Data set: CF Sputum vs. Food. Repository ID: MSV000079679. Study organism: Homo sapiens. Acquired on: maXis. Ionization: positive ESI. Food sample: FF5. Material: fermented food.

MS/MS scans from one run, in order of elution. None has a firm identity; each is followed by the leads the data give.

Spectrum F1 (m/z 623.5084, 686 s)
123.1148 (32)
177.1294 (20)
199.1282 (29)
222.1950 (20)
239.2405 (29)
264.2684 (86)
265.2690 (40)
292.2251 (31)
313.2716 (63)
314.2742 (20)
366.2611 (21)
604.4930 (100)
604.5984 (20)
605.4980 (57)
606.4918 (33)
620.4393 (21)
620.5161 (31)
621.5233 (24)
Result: Neutral losses: H2O to 605.4980.

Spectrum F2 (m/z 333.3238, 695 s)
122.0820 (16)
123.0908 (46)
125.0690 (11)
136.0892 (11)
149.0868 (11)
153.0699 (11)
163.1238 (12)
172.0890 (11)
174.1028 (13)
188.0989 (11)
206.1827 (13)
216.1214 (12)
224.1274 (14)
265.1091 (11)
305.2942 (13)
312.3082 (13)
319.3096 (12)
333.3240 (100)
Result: Neutral losses: C2H4 to 305.2942. Fragments with one fitting formula: 122.0820 C4H12NO3+.

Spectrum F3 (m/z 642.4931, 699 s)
153.0554 (7) "C8H9O3+"
163.0759 (17) "C10H11O2+"
167.0688 (5)
181.0492 (42) "C9H9O4+"
182.0513 (10)
191.0699 (8) "C11H11O3+"
207.0641 (17)
209.0798 (20)
211.0612 (5) "C10H11O5+"
213.0749 (17)
225.0761 (7) "C11H13O5+"
235.0606 (29) "C12H11O5+"
236.0636 (5)
253.0715 (100) "C12H13O6+"
254.0724 (16)
309.1336 (24) "C16H21O6+"
313.2693 (5)
535.3281 (5)
Result: Ion C36H68NO8+, likely [M+NH4]+ of C36H64O8; structure open. Confidence 0.77.

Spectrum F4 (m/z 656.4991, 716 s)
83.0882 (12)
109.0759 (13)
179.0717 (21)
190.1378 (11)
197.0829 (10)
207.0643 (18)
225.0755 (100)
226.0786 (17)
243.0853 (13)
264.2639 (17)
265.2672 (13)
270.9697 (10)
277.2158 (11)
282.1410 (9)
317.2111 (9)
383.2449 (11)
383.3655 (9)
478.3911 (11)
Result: Fragments with one fitting formula: 109.0759 C6H9N2+.

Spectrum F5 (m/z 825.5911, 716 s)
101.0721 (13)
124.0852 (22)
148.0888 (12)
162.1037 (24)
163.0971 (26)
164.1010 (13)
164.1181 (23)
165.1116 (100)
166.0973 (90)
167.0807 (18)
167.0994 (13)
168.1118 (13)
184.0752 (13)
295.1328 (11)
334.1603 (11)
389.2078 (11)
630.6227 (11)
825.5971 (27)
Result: Fragments with one fitting formula: 166.0973 C8H12N3O+, 164.1181 C9H14N3+.

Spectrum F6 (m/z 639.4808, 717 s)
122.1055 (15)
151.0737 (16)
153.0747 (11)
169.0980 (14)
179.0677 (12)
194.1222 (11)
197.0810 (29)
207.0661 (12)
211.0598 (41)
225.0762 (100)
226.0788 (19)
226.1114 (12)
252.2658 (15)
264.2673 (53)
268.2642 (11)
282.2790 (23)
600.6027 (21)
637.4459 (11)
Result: No annotation.

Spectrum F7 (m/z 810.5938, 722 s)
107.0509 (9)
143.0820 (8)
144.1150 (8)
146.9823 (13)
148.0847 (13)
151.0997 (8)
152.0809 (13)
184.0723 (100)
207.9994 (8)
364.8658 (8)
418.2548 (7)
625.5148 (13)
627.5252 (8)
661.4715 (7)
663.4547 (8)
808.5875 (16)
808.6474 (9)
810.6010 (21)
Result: Ion formula probably C44H86NNaO8P+. This ion alone may not settle the call.

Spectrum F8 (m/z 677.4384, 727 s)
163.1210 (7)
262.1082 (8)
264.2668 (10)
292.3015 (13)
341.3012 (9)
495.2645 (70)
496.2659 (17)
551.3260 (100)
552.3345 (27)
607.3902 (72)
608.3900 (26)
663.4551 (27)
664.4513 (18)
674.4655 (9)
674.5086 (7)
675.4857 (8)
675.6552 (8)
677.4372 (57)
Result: Ion formula probably C37H66KO8+. This ion alone may not settle the call. Much of the strong signal is not assigned to this ion.
